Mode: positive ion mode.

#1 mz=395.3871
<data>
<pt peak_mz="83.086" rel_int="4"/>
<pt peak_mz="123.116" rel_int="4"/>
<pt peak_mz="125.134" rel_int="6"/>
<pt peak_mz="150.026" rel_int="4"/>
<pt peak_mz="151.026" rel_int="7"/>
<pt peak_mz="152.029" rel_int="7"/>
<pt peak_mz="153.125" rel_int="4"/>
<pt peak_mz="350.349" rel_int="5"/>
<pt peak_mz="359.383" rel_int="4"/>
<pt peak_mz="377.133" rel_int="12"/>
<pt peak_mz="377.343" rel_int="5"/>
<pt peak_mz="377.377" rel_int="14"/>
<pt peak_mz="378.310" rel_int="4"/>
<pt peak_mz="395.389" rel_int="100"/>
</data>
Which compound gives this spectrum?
Best ion formula, uncertain: C26H51O2+. Elutes at 223 s.

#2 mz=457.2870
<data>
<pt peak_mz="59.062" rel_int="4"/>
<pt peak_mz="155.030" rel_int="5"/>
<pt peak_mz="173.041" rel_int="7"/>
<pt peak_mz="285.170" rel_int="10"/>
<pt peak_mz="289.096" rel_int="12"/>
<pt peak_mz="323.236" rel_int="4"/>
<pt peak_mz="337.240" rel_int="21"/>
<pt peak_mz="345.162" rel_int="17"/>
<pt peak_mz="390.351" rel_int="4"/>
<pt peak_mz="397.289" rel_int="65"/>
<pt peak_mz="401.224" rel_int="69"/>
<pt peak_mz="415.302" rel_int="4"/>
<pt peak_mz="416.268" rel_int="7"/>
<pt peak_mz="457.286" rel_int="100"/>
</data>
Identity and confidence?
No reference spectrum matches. Formula: undetermined. Mass differences fit C4H8 to 401.224. Elutes at 223 s.

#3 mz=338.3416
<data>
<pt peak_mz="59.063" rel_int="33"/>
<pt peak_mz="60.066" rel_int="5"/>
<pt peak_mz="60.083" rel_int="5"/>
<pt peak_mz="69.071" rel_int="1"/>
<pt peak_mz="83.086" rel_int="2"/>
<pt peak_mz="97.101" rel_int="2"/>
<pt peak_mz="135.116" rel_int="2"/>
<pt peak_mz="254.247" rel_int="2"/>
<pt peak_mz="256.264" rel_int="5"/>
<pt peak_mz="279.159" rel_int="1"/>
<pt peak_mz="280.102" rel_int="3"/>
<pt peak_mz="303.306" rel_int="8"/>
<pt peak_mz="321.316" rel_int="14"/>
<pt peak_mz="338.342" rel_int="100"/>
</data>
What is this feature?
Ion formula C22H44NO+; adduct and structure open. Elutes at 226 s.

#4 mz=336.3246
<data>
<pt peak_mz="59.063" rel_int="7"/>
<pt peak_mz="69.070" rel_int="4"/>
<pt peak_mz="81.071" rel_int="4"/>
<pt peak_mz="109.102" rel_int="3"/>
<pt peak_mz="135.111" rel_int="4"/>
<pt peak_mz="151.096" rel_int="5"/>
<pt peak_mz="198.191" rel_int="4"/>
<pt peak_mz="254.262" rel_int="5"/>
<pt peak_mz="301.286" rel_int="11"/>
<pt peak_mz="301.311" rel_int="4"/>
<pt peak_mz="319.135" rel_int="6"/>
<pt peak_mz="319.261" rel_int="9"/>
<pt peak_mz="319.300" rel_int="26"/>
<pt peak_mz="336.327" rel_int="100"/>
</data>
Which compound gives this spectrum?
Ion formula C22H42NO+; adduct and structure open. A better scan would help confirm this. Elutes at 228 s.

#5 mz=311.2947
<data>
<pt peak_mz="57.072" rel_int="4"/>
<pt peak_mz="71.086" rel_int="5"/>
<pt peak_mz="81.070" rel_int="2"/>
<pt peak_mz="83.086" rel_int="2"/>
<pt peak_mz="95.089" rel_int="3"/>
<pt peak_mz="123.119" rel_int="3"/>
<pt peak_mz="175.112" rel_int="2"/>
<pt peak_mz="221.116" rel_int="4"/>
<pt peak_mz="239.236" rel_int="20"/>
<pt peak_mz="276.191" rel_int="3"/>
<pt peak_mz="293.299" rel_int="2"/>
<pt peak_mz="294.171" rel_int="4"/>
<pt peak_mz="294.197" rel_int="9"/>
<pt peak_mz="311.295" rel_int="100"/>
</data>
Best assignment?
Ion formula C20H39O2+; adduct and structure open. A better scan would help confirm this. Elutes at 233 s.

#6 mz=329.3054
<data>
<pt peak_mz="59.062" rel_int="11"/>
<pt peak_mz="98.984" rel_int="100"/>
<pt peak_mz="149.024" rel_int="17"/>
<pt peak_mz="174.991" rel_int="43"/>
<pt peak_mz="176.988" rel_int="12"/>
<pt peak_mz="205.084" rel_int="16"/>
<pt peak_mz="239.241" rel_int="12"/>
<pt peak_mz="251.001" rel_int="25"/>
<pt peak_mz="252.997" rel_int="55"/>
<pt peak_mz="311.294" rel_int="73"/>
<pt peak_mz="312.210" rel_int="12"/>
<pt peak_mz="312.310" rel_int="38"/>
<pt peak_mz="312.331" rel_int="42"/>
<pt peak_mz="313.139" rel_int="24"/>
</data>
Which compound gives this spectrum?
Likely formula C20H40O3 ([M+H]+, ion C20H41O3+). Elutes at 233 s.

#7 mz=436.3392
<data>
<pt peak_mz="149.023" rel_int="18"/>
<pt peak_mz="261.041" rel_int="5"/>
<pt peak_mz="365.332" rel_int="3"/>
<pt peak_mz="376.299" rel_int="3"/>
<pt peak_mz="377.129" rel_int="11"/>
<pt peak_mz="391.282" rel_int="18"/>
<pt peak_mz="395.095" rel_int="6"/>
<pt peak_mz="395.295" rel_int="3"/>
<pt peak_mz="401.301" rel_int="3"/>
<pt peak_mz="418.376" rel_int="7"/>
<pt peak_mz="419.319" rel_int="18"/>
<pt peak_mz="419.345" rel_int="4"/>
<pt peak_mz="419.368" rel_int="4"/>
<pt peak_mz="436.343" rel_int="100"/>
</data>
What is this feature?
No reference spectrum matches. Formula: undetermined. Mass differences fit H2O + NH3 to 401.301, C2H7N to 391.282. Elutes at 234 s.

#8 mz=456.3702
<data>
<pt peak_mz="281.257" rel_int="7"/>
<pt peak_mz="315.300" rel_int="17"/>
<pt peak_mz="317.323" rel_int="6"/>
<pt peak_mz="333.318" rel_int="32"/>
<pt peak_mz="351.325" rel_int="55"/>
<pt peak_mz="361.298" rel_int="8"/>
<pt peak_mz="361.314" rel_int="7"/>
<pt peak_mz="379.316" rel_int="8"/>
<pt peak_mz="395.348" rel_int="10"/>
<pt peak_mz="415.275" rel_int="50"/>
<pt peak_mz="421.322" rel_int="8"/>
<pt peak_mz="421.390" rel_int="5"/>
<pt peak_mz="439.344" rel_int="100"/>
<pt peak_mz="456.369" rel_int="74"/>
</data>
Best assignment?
Best ion formula, uncertain: C26H50NO5+. A better scan would help confirm this. Elutes at 239 s.

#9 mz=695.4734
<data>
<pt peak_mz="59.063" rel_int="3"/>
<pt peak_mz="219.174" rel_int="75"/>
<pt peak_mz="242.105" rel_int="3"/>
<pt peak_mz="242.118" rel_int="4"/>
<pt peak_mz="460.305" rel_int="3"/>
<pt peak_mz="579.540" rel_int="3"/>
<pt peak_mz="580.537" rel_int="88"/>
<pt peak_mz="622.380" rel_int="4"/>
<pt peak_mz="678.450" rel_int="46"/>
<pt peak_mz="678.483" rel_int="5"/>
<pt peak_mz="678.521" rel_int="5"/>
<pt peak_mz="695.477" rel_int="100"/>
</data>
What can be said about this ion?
Best ion formula, uncertain: C40H63N4O6+. Elutes at 239 s.
Assigned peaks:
- 695.477 = C40H63N4O6+ (precursor)
- 678.450 = C40H60N3O6+ (NH3 lost)
- 242.118 = C15H16NO2+
- 219.174 = C15H23O+

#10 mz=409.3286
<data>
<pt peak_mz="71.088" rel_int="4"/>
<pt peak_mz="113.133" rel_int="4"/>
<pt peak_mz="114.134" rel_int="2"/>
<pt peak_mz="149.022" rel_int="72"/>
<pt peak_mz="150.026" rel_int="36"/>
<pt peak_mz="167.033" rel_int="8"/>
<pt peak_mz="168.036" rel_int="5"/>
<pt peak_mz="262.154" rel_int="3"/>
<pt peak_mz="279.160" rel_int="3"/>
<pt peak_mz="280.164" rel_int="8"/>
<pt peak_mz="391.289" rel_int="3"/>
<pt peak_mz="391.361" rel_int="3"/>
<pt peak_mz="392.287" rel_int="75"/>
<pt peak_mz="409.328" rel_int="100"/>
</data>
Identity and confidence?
Ion formula C23H46NaO4+; adduct and structure open. This ion alone may not settle the call. Elutes at 241 s.

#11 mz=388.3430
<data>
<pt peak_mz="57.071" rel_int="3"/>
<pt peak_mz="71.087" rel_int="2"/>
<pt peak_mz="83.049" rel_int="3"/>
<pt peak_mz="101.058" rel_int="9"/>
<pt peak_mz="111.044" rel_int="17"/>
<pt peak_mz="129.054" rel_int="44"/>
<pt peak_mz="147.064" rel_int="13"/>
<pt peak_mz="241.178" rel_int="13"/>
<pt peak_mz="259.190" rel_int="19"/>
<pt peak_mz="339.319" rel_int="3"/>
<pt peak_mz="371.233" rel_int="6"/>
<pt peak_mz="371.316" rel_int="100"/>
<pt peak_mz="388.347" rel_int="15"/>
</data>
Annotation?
Likely Di(2-ethylhexyl) adipate, CCCCC(CC)COC(=O)CCCCC(=O)OCC(CC)CCCC (C22H42O4, [M+NH4]+). Likely class: Fatty Acyls. Elutes at 243 s.
Assigned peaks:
- 371.316 = C22H43O4+ (NH3 lost)
- 259.190 = C14H27O4+ from *OC(=O)CCCCC(=O)OCC(CC)CCCC
- 129.054 = C6H9O3+
- 111.044 = C6H7O2+
Chance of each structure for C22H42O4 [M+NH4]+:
- 0.85 Di(2-ethylhexyl) adipate, CCCCC(CC)COC(=O)CCCCC(=O)OCC(CC)CCCC
- 0.07 Dioctyl adipate, CCCCCCCCOC(=O)CCCCC(=O)OCCCCCCCC
- 0.08 other

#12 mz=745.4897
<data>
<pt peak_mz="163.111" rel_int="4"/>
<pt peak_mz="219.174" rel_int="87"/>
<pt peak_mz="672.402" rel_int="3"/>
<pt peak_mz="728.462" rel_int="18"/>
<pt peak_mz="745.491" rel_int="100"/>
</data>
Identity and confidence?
[M+NH4]+ of C44H61N3O6; best candidate, uncertain: CC(C)(C)c1cc(Cn2c(=O)n(Cc3cc(C(C)(C)C)c(O)c(C(C)(C)C)c3)c(=O)n(Cc3cc(C(C)(C)C)c(O)c(C(C)(C)C)c3)c2=O)ccc1O. Elutes at 249 s.
Assigned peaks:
- 745.491 = C44H65N4O6+ (precursor)
- 728.462 = C44H62N3O6+ (NH3 lost)
- 219.174 = C15H23O+
- 163.111 = C11H15O+
Chance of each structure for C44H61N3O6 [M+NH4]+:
- 0.67 CC(C)(C)c1cc(Cn2c(=O)n(Cc3cc(C(C)(C)C)c(O)c(C(C)(C)C)c3)c(=O)n(Cc3cc(C(C)(C)C)c(O)c(C(C)(C)C)c3)c2=O)ccc1O
- 0.33 other

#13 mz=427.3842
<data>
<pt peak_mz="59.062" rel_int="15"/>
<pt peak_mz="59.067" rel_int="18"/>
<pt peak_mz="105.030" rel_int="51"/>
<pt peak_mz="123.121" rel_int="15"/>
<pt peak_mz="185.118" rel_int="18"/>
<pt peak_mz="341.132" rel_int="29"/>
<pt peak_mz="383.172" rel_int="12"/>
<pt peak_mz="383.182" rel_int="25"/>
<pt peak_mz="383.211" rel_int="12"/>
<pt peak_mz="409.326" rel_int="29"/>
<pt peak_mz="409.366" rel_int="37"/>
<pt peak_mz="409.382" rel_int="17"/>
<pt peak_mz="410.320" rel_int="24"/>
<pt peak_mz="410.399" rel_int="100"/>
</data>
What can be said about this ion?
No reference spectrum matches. Formula: undetermined. Elutes at 251 s.

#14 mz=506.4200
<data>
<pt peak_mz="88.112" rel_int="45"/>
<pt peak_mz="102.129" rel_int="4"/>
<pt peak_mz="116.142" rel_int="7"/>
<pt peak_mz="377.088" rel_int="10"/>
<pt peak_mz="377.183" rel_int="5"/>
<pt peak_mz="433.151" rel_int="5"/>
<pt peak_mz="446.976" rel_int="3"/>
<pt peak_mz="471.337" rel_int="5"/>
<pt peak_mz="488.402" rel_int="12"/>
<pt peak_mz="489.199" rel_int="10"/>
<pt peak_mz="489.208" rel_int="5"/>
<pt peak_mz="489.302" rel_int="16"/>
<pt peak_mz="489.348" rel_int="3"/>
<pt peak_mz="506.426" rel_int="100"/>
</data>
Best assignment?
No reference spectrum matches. Formula: undetermined. Fragments with one fitting formula: 116.142 C7H18N+, 88.112 C5H14N+. Elutes at 254 s.

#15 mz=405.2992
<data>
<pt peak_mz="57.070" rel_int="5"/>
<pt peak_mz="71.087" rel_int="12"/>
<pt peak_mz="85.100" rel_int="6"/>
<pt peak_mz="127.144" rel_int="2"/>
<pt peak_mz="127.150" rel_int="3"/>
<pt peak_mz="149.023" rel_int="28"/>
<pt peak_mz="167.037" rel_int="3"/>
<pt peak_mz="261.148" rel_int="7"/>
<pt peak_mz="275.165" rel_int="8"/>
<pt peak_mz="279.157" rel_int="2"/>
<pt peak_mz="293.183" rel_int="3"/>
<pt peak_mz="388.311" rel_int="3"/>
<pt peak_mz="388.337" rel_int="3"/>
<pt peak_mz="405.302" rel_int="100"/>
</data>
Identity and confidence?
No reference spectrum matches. Formula: undetermined. Fragments with one fitting formula: 85.100 C6H13+, 57.070 C4H9+. Elutes at 256 s.

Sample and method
Source given for the study: Homo sapiens
Neuropathy: Neuropathy
Method: reversed-phase LC-MS QTOF positive mode
Clinical group: Pre-diabetic
Study: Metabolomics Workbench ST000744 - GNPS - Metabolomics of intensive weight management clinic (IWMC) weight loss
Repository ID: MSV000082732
